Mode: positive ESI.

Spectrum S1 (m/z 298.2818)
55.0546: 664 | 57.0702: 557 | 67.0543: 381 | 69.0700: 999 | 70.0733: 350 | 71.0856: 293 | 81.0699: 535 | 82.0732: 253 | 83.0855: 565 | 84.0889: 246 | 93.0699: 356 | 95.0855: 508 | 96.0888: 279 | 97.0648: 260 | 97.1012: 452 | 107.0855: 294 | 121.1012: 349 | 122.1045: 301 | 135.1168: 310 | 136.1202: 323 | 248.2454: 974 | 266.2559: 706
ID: Tentatively the lipid FA 18:1 methyl ester (C19H36O2, [M+H]+). The selected precursor is its M+1 isotope peak. Confidence 0.60. Observed at 3.6 min.

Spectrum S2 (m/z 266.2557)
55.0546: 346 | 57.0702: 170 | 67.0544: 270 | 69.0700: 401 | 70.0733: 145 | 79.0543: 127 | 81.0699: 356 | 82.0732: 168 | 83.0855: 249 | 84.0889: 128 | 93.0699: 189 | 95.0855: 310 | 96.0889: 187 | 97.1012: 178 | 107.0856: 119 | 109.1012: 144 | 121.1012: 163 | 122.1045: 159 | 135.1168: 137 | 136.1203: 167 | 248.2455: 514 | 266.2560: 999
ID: Best ion formula, uncertain: C18H33O+. The selected precursor is its M+1 isotope peak. Confidence 0.76. Observed at 3.6 min.

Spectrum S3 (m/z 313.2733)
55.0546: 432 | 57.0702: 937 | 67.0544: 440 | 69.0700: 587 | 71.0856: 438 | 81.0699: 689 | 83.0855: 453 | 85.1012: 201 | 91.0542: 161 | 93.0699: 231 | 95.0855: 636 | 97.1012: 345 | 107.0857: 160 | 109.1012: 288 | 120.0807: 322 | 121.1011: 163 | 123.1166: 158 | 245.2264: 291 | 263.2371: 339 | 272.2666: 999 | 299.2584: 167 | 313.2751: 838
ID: Fragments with one fitting formula: 123.1166 C9H15+, 109.1012 C8H13+, 107.0857 C8H11+, 97.1012 C7H13+, 95.0855 C7H11+, 93.0699 C7H9+, 91.0542 C7H7+, 85.1012 C6H13+, 83.0855 C6H11+, 81.0699 C6H9+, 71.0856 C5H11+, 69.0700 C5H9+, 67.0544 C5H7+, 57.0702 C4H9+, 55.0546 C4H7+. Often a marker: 91.0542 (benzyl or tropylium); isomers are possible. No confident formula. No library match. Observed at 3.6 min.

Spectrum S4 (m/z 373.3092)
55.0546: 145 <C4H7+> | 67.0544: 375 <C5H7+> | 69.0700: 151 <C5H9+> | 79.0543: 226 <C6H7+> | 81.0699: 456 <C6H9+> | 91.0542: 354 <C7H7+> | 93.0699: 306 <C7H9+> | 95.0855: 411 <C7H11+> | 105.0699: 339 <C8H9+> | 107.0855: 253 <C8H11+> | 109.1012: 205 <C8H13+> | 119.0855: 338 <C9H11+> | 121.1012: 268 <C9H13+> | 131.0856: 181 <C10H11+> | 133.1012: 313 <C10H13+> | 135.1167: 166 <C10H15+> | 145.1013: 187 <C11H13+> | 147.1169: 199 <C11H15+> | 159.1169: 200 <C12H15+> | 161.1326: 160 <C12H17+> | 355.2627: 351 | 373.3111: 999 <C25H41O2+ precursor>
ID: Best ion formula, uncertain: C25H41O2+. Confidence 0.87. Observed at 3.6 min.

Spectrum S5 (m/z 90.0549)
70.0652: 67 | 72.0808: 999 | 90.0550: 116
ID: The ion is C3H8NO2+. Some main peaks are unassigned, so the spectrum may be mixed. Observed at 3.6 min.

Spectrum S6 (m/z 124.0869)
54.0341: 15 <C3H4N+ (C3H6N2 lost)> | 56.0499: 28 <C3H6N+ (C3H4N2 lost)> | 68.0495: 14 <C4H6N+ (C2H4N2 lost)> | 78.0338: 31 <C5H4N+ (CH6N2 lost)> | 80.0495: 209 <C5H6N+ (CH4N2 lost)> | 81.0448: 49 <C4H5N2+ (C2H5N lost)> | 83.0604: 143 <C4H7N2+ (C2H3N lost)> | 96.0444: 216 | 97.0760: 23 <C5H9N2+ (HCN lost)> | 107.0604: 68 <C6H7N2+ (NH3 lost)> | 124.0869: 999 <C6H10N3+ precursor>
ID: The ion is C6H10N3+. Confidence 1.00. Observed at 3.6 min.

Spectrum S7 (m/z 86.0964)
53.0025: 16 | 56.0497: 11 <C3H6N+ (C2H6 lost)> | 57.0576: 23 | 58.0654: 56 <C3H8N+ (C2H4 lost)> | 68.0496: 18 | 69.0336: 97 | 69.0700: 136 <C5H9+ (NH3 lost)> | 71.0730: 22 | 86.0964: 999 <C5H12N+ precursor>
ID: C5H12N+; most likely C5H11N as [M+H]+. No structure assigned. Confidence 0.80. Observed at 3.6 min.
Chance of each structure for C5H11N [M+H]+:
pentan-2-imine, CCCC(C)=N (0.06)
Piperidine, C1CCNCC1 (0.06)
none of these (0.88)

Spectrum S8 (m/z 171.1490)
55.0546: 257 <C4H7+> | 69.0700: 212 <C5H9+> | 72.0444: 959 <C3H6NO+ (C6H13N lost)> | 72.0808: 44 <C4H10N+ (C5H9NO lost)> | 81.0699: 78 <C6H9+ (C3H10N2O lost)> | 83.0492: 39 <C5H7O+ (C4H12N2 lost)> | 83.0855: 240 <C6H11+ (C3H8N2O lost)> | 84.0444: 649 <C4H6NO+ (C5H13N lost)> | 89.0709: 767 <C3H9N2O+ (C6H10 lost)> | 93.0577: 49 | 93.0699: 99 <C7H9+ (C2H10N2O lost)> | 94.0608: 55 | 95.0857: 53 <C7H11+ (C2H8N2O lost)> | 97.0648: 129 <C6H9O+ (C3H10N2 lost)> | 97.1013: 83 <C7H13+ (C2H6N2O lost)> | 111.1166: 42 <C8H15+ (CH4N2O lost)> | 121.1011: 61 | 130.0499: 487 | 139.1117: 111 | 171.1491: 999 <C9H19N2O+ precursor>
ID: C9H19N2O+; most likely C9H18N2O as [M+H]+. No structure assigned. Confidence 0.89. Observed at 3.7 min.
Chance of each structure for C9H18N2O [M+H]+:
3-Cyclohexyl-1,1-dimethylurea, CN(C)C(=O)NC1CCCCC1 (0.14)
none of these (0.86)

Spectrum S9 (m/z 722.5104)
55.0546: 90 <C4H7+> | 67.0544: 298 <C5H7+> | 69.0700: 82 <C5H9+> | 79.0543: 258 <C6H7+> | 81.0699: 212 <C6H9+> | 86.0964: 335 <C5H12N+> | 91.0542: 340 <C7H7+> | 93.0699: 209 <C7H9+> | 95.0855: 169 <C7H11+> | 105.0699: 150 <C8H9+> | 107.0855: 94 <C8H11+> | 117.0699: 105 <C9H9+> | 119.0856: 121 <C9H11+> | 124.9998: 262 <C2H6O4P+> | 131.0855: 110 <C10H11+> | 184.0734: 999 <C5H15NO4P+> | 185.0770: 227 | 186.0778: 76 | 266.2841: 87 <C18H36N+> | 359.2579: 504 <C23H35O3+> | 361.2737: 73 <C23H37O3+> | 364.2611: 203 <C18H39NO4P+>
ID: Best ion formula, uncertain: C41H73NO7P+. Confidence 0.87. Observed at 3.7 min.

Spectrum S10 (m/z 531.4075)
55.0182: 64 <C3H3O+> | 57.0702: 299 <C4H9+> | 58.9952: 51 <C2H3S+> | 69.0700: 52 <C5H9+> | 71.0856: 192 <C5H11+> | 73.0284: 230 <C3H5O2+> | 77.0056: 111 <C2H5OS+> | 85.1012: 111 <C6H13+> | 97.1012: 69 <C7H13+> | 105.0005: 999 <C3H5O2S+> | 111.1168: 57 <C8H15+> | 345.2092: 87 <C18H33O4S+>
ID: Likely CCCCCCCCCCCCOC(=O)CCSCCC(=O)OCCCCCCC(O)CCCCC or a close isomer (C30H58O5S, [M+H]+). Confidence 0.87. Observed at 3.7 min.
Chance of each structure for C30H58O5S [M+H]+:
Didodecyl 3,3'-sulphinylbispropionate, CCCCCCCCCCCCOC(=O)CC[S+]([O-])CCC(=O)OCCCCCCCCCCCC (0.30)
CCCCCCCCCCCCOC(=O)CCSCCC(=O)OCCCCCCC(O)CCCCC (0.05)
CCCCCCCCCCCCOC(=O)CCSCC(O)C(=O)OCCCCCCCCCCCC (0.04)
CC(C)CCCCCCCCCOC(=O)CC[S+]([O-])CCC(=O)OCCCCCCCCCC(C)C (in silico) (0.03)
CCCCCCCCCCCCOC(=O)CCSCCC(=O)OCCCCCCCCCCCCO (in silico) (0.03)
none of these (0.55)

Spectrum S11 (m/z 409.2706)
55.0546: 73 <C4H7+> | 57.0338: 95 <C3H5O+> | 57.0702: 82 <C4H9+> | 67.0544: 41 <C5H7+> | 69.0700: 134 <C5H9+> | 71.0856: 51 <C5H11+> | 81.0699: 116 <C6H9+> | 83.0855: 102 <C6H11+> | 95.0856: 112 <C7H11+> | 97.1012: 99 <C7H13+> | 109.1012: 74 <C8H13+> | 111.1169: 46 <C8H15+> | 112.9998: 999 <CH6O4P+> | 169.0261: 704 <C4H10O5P+>
ID: C20H42O6P+; most likely C20H41O6P as [M+H]+. No structure assigned. Confidence 0.89. Observed at 3.7 min.
Chance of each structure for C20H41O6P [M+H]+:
CCCCCCCCCCCCCCCC1OCC(COP(=O)(O)OC)O1 (in silico) (0.19)
none of these (0.81)

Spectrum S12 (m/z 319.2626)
55.0546: 93 <C4H7+> | 67.0544: 316 <C5H7+> | 69.0700: 116 <C5H9+> | 79.0542: 235 <C6H7+> | 81.0699: 343 <C6H9+> | 91.0542: 212 <C7H7+> | 93.0699: 438 <C7H9+> | 95.0855: 262 <C7H11+> | 105.0698: 205 <C8H9+> | 107.0855: 201 <C8H11+> | 109.1011: 112 <C8H13+> | 119.0855: 222 <C9H11+> | 121.1012: 300 <C9H13+> | 131.0855: 109 <C10H11+> | 133.1012: 156 <C10H13+> | 135.1169: 134 <C10H15+> | 147.1168: 133 <C11H15+> | 161.1323: 89 <C12H17+> | 245.2263: 102 <C18H29+ (C3H6O2 lost)> | 269.2263: 144 <C20H29+ (CH6O2 lost)> | 287.2369: 229 <C20H31O+ (CH4O lost)> | 319.2631: 999 <C21H35O2+ precursor>
ID: Tentatively the lipid FA 20:3;O methyl ester (C21H36O3, [M+H-H2O]+). Confidence 0.74. Observed at 3.8 min.

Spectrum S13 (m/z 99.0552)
55.0545: 18 | 56.0498: 220 <C3H6N+ (HNCO lost)> | 57.0451: 61 <C2H5N2+ (C2H2O lost)> | 58.0290: 144 <C2H4NO+ (C2H3N lost)> | 58.0654: 89 | 70.0651: 18 | 71.0492: 16 | 71.0604: 57 <C3H7N2+ (CO lost)> | 72.0444: 65 <C3H6NO+ (HCN lost)> | 81.0448: 95 <C4H5N2+ (H2O lost)> | 81.0699: 20 | 82.0287: 32 <C4H4NO+ (NH3 lost)> | 82.0651: 336 | 99.0553: 999 <C4H7N2O+ precursor>
ID: The ion is C4H7N2O+. Confidence 0.99. Observed at 3.8 min.

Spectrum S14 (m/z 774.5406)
55.0546: 56 <C4H7+> | 60.0810: 64 <C3H10N+> | 67.0543: 207 <C5H7+> | 69.0700: 46 <C5H9+> | 71.0730: 44 | 79.0542: 165 <C6H7+> | 81.0699: 151 <C6H9+> | 86.0964: 332 <C5H12N+> | 91.0542: 223 <C7H7+> | 93.0699: 135 <C7H9+> | 95.0855: 98 <C7H11+> | 98.9841: 57 <H4O4P+> | 105.0699: 105 <C8H9+> | 107.0855: 51 <C8H11+> | 117.0698: 53 <C9H9+> | 119.0855: 68 <C9H11+> | 124.9998: 236 <C2H6O4P+> | 131.0854: 55 <C10H11+> | 184.0733: 999 <C5H15NO4P+> | 385.2735: 457 <C25H37O3+> | 390.2766: 138 <C20H41NO4P+>
ID: Best ion formula, uncertain: C45H77NO7P+. This scan alone may not settle the call. Confidence 0.87. Observed at 3.8 min.

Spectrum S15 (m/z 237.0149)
55.0546: 68 | 57.0702: 39 | 61.0109: 548 <C2H5S+> | 67.0544: 81 | 69.0700: 62 | 81.0699: 107 | 83.0854: 52 | 86.0059: 387 <C3H4NS+> | 93.0698: 43 | 95.0855: 96 | 107.0854: 45 | 109.1011: 51 | 121.1013: 64 | 135.1170: 36 | 149.1324: 37 | 152.0164: 879 <C7H6NOS+ (C3H3NS lost)> | 164.0161: 61 <C8H6NOS+ (C2H3NS lost)> | 177.0117: 736 <C8H5N2OS+ (C2H4S lost)> | 191.0274: 175 <C9H7N2OS+ (CH2S lost)> | 193.9730: 245 | 219.2108: 73 | 237.0153: 999 <C10H9N2OS2+ precursor>
ID: [M+H]+ of C10H8N2OS2; best candidate, uncertain: 2-(4,5-dihydro-1,3-thiazol-2-yl)-1,3-benzothiazol-6-ol, Oc1ccc2nc(C3=NCCS3)sc2c1. Confidence 0.52. Observed at 3.9 min.
Chance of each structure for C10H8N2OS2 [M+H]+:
2-(4,5-dihydro-1,3-thiazol-2-yl)-1,3-benzothiazol-6-ol, Oc1ccc2nc(C3=NCCS3)sc2c1 (0.52)
2-(4,5-dihydro-1,3-thiazol-2-yl)-1,2-benzothiazol-3-one, O=c1c2ccccc2sn1C1=NCCS1 (0.04)
2-(4,5-dihydro-1,3-thiazol-2-yl)-1,3-benzothiazol-4-ol, Oc1cccc2sc(C3=NCCS3)nc12 (0.04)
none of these (0.40)

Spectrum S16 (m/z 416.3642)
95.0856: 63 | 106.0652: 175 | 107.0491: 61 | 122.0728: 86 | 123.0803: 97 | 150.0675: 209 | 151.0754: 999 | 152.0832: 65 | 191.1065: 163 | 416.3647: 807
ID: Fragments with one fitting formula: 123.0803 C8H11O+, 107.0491 C7H7O+, 106.0652 C7H8N+, 95.0856 C7H11+. Candidate ion formulas, none certain: C24H51NO2P+ (97% of fragment height). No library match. Observed at 3.9 min.

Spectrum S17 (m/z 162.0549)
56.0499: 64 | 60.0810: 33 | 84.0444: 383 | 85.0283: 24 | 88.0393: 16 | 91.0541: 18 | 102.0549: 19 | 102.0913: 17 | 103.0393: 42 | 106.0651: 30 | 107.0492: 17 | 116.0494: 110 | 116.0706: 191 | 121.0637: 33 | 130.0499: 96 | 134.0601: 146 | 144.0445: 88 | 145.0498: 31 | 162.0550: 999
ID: C9H8NO2+; most likely C9H7NO2 as [M+H]+. No structure assigned. Observed at 3.9 min.

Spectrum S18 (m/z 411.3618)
55.0546: 393 <C4H7+> | 57.0702: 180 <C4H9+> | 67.0544: 55 <C5H7+> | 69.0700: 349 <C5H9+> | 71.0855: 67 <C5H11+> | 79.0543: 86 <C6H7+> | 81.0699: 215 <C6H9+> | 83.0490: 55 <C5H7O+> | 83.0855: 861 <C6H11+> | 93.0699: 49 <C7H9+> | 95.0856: 127 <C7H11+> | 97.0649: 717 <C6H9O+> | 97.1012: 101 <C7H13+> | 105.0698: 44 <C8H9+> | 107.0857: 50 <C8H11+> | 109.0648: 649 <C7H9O+> | 109.1010: 77 <C8H13+> | 112.9998: 87 | 121.1011: 40 <C9H13+> | 123.0807: 63 <C8H11O+> | 123.1169: 43 <C9H15+> | 411.3617: 999 <C29H47O+ precursor>
ID: [M+H]+ of C29H46O; best candidate, uncertain: Stigmasta-4,22-dien-3-one, CCC(C=CC(C)C1CCC2C3CCC4=CC(=O)CCC4(C)C3CCC12C)C(C)C. Class: Steroids and steroid derivatives. Confidence 0.57. Observed at 3.9 min.
Chance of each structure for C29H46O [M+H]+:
Stigmasta-4,22-dien-3-one, CCC(C=CC(C)C1CCC2C3CCC4=CC(=O)CCC4(C)C3CCC12C)C(C)C (0.57)
none of these (0.43)

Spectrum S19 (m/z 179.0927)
58.9952: 62 | 67.0544: 351 <C5H7+> | 68.0496: 142 <C4H6N+> | 69.0447: 78 <C3H5N2+> | 76.0216: 219 | 81.0699: 504 <C6H9+ (C2H2N4O lost)> | 91.0541: 102 | 95.0603: 365 <C5H7N2+ (C3H4N2O lost)> | 95.0855: 427 | 105.0698: 108 | 109.1009: 140 | 110.0713: 110 <C5H8N3+ (C3H3NO lost)> | 119.0855: 142 | 120.0551: 73 <C6H6N3+ (C2H5NO lost)> | 123.0799: 63 | 133.1010: 76 | 136.0867: 98 <C7H10N3+ (HNCO lost)> | 137.0822: 999 <C6H9N4+ (C2H2O lost)> | 138.1023: 82 | 161.1325: 180 | 162.1023: 67 | 179.0937: 314 <C8H11N4O+ precursor>
ID: C8H11N4O+; most likely C8H10N4O as [M+H]+. No structure assigned. Confidence 0.82. Observed at 3.9 min.

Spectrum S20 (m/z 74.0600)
56.0498: 486 <C3H6N+ (H2O lost)> | 57.0338: 100 <C3H5O+ (NH3 lost)> | 74.0601: 999 <C3H8NO+ precursor>
ID: [M+H]+ of C3H7NO; best candidate, uncertain: Aminoacetone, CC(=O)CN. Confidence 0.52. Observed at 3.9 min.
Chance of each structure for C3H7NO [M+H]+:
Aminoacetone, CC(=O)CN (0.52)
none of these (0.48)

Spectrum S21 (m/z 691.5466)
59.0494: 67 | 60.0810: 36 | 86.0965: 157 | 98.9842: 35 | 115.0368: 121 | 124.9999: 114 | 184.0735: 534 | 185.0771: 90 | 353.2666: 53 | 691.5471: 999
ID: Tentatively the lipid PC O-30:1 (C38H76NO7P, [M+H]+). The selected precursor is its M+1 isotope peak. Confidence 0.61. Observed at 3.9 min.

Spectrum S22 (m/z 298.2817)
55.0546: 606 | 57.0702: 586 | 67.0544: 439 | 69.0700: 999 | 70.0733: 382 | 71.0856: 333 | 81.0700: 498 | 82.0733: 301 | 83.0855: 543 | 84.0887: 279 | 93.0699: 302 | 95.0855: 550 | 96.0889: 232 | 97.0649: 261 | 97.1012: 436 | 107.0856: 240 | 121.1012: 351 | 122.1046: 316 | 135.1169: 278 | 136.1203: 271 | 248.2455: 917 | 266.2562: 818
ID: Tentatively the lipid FA 18:1 methyl ester (C19H36O2, [M+H]+). The selected precursor is its M+1 isotope peak. Confidence 0.60. Observed at 4.0 min.

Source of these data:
Source: Mus musculus
MS platform: Q Exactive
Study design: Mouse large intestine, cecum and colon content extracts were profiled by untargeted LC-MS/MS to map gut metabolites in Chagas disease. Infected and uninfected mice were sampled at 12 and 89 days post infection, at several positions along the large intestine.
Health: Chagas disease
Treatment: Trypanosoma cruzi infection
Material: cecum tissue
Method: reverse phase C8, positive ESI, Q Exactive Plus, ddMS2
Time: 89 days post infection
Project: Mice GIMap Large-Intestine Positive
Repository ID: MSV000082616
